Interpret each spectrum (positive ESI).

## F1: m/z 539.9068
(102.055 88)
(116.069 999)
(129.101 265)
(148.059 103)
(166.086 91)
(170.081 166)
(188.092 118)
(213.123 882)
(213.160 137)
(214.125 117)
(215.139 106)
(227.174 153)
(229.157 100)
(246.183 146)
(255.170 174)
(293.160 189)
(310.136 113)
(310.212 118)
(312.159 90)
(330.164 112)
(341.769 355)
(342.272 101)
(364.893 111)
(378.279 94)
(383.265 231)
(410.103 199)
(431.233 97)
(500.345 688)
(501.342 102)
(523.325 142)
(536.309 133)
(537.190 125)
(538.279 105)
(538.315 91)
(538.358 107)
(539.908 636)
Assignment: Fragments with one fitting formula: 116.069 C5H10NO2+, 102.055 C4H8NO2+. RT 324 s.

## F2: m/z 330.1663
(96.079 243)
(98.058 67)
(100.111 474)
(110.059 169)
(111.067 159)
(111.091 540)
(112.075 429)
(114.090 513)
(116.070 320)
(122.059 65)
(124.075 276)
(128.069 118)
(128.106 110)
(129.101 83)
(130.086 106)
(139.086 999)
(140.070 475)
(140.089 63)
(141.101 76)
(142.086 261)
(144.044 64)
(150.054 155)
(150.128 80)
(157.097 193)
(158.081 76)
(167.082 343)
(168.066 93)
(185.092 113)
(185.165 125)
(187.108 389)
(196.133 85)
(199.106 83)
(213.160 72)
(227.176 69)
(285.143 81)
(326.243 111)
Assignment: Fragments with one fitting formula: 150.128 C10H16N+, 116.070 C5H10NO2+, 100.111 C6H14N+. RT 326 s.

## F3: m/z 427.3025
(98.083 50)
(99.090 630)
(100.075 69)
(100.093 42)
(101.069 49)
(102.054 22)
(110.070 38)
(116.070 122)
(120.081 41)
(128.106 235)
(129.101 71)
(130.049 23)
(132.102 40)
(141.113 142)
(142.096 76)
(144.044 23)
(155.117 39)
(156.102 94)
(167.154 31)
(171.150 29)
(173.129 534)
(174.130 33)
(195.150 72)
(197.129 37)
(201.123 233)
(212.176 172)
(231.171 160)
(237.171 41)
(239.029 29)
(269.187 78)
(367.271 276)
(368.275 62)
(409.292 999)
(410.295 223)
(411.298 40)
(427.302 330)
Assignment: Likely leupeptin, CC(=O)NC(CC(C)C)C(=O)NC(CC(C)C)C(=O)NC(C=O)CCCNC(=N)N or a close isomer (C20H38N6O4, [M+H]+). Likely class: Carboxylic acids and derivatives. RT 326 s.
Peak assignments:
427.302 C20H39N6O4+ (precursor)
409.292 C20H37N6O3+ (H2O lost)
367.271 C19H35N4O3+ (CH4N2O lost)
237.171 C12H21N4O+
212.176 C11H22N3O+
201.123 C9H17N2O3+
195.150 C11H19N2O+
173.129 C8H17N2O2+
156.102 C8H14NO2+
142.096 C6H12N3O+
141.113 C6H13N4+
132.102 C6H14NO2+
128.106 C7H14NO+
120.081 C8H10N+
116.070 C5H10NO2+
101.069 C4H9N2O+
100.075 C5H10NO+
99.090 C5H11N2+
Possible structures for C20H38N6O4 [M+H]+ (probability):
leupeptin, CC(=O)NC(CC(C)C)C(=O)NC(CC(C)C)C(=O)NC(C=O)CCCNC(=N)N (23%)
Acetyl-leucyl-isoleucyl-argininal, CCC(C)C(NC(=O)C(CC(C)C)NC(C)=O)C(=O)NC(C=O)CCCNC(=N)N (3%)
other (74%)

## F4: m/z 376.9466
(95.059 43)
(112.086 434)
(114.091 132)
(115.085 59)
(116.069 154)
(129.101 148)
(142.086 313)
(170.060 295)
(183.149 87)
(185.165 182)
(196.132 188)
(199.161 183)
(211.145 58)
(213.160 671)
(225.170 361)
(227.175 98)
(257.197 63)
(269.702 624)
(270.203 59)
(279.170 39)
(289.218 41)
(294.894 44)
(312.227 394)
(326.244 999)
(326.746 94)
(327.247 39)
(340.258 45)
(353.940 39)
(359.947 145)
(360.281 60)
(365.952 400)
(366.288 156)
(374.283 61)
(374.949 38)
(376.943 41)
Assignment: Fragments with one fitting formula: 116.069 C5H10NO2+, 115.085 C5H11N2O+. RT 329 s.

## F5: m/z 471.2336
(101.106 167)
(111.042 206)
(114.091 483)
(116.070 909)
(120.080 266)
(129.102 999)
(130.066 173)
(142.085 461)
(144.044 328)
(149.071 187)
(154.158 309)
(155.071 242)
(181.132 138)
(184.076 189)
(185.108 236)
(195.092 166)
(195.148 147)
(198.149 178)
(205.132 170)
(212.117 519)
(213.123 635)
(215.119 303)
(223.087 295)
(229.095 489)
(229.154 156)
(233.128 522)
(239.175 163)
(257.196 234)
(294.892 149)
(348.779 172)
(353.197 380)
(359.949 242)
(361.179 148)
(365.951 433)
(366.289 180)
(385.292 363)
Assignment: Ion formula probably C22H35N2O9+. This scan alone may not settle the call. RT 329 s.
Peak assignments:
353.197 C19H29O6+
233.128 C13H17N2O2+
229.154 C11H21N2O3+
229.095 C13H13N2O2+
223.087 C14H11N2O+
213.123 C10H17N2O3+
205.132 C12H17N2O+
198.149 C11H20NO2+
195.148 C11H19N2O+
195.092 C13H11N2+
185.108 C12H13N2+
184.076 C12H10NO+
181.132 C10H17N2O+
155.071 C8H11O3+
154.158 C10H20N+
149.071 C8H9N2O+
144.044 C9H6NO+
142.085 C7H12NO2+
130.066 C9H8N+
120.080 C8H10N+
116.070 C5H10NO2+
114.091 C6H12NO+
111.042 C6H7O2+
101.106 C5H13N2+

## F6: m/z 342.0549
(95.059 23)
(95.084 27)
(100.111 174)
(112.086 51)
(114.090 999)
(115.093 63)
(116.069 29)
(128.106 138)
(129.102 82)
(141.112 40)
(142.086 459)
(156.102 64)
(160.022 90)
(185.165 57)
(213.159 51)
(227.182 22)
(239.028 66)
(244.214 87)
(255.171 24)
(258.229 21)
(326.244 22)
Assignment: Ion formula probably C16H12N3O4S+. This scan alone may not settle the call. RT 330 s.

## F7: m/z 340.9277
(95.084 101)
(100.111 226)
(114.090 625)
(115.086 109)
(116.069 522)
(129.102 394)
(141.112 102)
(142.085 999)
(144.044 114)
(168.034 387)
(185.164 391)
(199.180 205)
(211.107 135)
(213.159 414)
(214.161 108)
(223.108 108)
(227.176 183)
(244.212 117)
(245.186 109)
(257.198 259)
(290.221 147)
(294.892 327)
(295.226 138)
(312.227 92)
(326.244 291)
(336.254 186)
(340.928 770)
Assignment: Fragments with one fitting formula: 116.069 C5H10NO2+, 115.086 C5H11N2O+, 100.111 C6H14N+. RT 333 s.

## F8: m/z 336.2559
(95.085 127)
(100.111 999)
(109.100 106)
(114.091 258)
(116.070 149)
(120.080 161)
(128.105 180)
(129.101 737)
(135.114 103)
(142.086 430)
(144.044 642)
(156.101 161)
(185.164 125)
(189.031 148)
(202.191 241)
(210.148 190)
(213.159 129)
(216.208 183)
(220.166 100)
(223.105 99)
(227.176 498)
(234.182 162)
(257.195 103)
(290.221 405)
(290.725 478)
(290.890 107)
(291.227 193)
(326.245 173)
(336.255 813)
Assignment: Fragments with one fitting formula: 116.070 C5H10NO2+, 100.111 C6H14N+. RT 334 s.

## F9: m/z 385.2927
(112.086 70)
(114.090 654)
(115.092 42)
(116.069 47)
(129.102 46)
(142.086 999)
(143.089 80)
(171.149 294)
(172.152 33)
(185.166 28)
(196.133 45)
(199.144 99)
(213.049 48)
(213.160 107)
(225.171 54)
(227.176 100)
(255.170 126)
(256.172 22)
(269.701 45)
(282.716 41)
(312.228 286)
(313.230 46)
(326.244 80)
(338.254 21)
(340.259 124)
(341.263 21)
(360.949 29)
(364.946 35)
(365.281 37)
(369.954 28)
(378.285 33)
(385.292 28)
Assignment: Ranked ion formulas (unconfirmed): C23H37N4O+ (77% of fragment height). RT 335 s.

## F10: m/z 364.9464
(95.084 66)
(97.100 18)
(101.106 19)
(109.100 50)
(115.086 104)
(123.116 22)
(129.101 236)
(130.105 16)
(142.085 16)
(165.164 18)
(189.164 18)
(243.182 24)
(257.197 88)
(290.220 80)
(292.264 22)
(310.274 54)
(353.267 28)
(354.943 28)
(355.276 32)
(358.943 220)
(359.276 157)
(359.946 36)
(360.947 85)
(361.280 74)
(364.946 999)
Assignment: Fragments with one fitting formula: 115.086 C5H11N2O+, 101.106 C5H13N2+, 97.100 C7H13+. RT 336 s.

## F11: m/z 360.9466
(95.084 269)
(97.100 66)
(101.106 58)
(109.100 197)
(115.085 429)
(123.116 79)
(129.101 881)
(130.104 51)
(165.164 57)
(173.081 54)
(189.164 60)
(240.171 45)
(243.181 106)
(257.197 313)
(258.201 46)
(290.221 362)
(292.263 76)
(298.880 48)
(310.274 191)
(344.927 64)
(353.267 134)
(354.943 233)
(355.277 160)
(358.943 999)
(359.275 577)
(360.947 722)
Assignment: Fragments with one fitting formula: 115.085 C5H11N2O+, 101.106 C5H13N2+, 97.100 C7H13+. RT 337 s.

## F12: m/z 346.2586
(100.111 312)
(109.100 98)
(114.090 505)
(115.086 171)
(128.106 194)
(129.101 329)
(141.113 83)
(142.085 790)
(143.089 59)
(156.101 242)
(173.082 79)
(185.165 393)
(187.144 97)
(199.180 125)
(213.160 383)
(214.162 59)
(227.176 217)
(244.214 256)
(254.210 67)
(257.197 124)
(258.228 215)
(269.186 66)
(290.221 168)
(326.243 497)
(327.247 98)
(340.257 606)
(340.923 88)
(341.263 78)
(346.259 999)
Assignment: Fragments with one fitting formula: 115.086 C5H11N2O+, 100.111 C6H14N+. RT 338 s.

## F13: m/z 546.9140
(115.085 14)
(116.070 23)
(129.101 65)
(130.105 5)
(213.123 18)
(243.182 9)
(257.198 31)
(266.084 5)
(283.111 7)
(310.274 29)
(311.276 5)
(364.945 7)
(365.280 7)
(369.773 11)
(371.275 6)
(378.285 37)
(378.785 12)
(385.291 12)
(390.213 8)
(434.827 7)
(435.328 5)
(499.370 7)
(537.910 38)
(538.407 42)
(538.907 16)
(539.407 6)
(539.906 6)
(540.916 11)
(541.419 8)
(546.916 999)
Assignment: Fragments with one fitting formula: 116.070 C5H10NO2+, 115.085 C5H11N2O+. RT 338 s.

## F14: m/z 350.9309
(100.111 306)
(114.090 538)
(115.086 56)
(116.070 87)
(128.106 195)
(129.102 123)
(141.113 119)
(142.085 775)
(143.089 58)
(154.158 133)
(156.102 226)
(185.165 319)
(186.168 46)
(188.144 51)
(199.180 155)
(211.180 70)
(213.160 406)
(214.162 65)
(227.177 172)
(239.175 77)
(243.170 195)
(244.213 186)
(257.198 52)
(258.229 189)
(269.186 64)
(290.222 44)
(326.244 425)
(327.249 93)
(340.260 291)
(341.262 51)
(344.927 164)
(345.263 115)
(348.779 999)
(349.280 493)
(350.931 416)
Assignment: Fragments with one fitting formula: 116.070 C5H10NO2+, 115.086 C5H11N2O+, 100.111 C6H14N+. RT 339 s.

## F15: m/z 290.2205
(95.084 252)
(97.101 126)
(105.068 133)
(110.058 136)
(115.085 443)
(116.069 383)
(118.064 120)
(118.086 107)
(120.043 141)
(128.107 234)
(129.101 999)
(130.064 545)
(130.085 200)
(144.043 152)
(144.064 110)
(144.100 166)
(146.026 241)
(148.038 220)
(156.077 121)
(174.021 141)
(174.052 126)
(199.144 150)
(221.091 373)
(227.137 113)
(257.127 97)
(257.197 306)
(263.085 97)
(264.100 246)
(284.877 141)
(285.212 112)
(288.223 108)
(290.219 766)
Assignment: Fragments with one fitting formula: 115.085 C5H11N2O+, 97.101 C7H13+. Ranked ion formulas (unconfirmed): C17H28N3O+ (54% of fragment height). RT 339 s.

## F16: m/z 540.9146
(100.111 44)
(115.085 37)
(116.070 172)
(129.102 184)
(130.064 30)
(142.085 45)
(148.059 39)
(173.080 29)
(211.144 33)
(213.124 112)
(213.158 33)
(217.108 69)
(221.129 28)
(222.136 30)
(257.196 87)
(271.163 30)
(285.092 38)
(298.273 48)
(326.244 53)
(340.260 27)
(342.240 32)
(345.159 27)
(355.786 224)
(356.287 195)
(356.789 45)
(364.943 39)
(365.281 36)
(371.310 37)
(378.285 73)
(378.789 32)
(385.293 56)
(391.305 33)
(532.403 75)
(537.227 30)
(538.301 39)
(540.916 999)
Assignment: Fragments with one fitting formula: 116.070 C5H10NO2+, 115.085 C5H11N2O+, 100.111 C6H14N+. RT 340 s.

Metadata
Organism or sample type: Photorhabdus or Xenorhabdus
Mass spectrometer: impact
Preparation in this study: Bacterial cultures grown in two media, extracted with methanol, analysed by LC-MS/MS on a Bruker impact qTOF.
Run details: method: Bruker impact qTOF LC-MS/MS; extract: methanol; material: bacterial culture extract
Title: PhotoXeno Thai screen
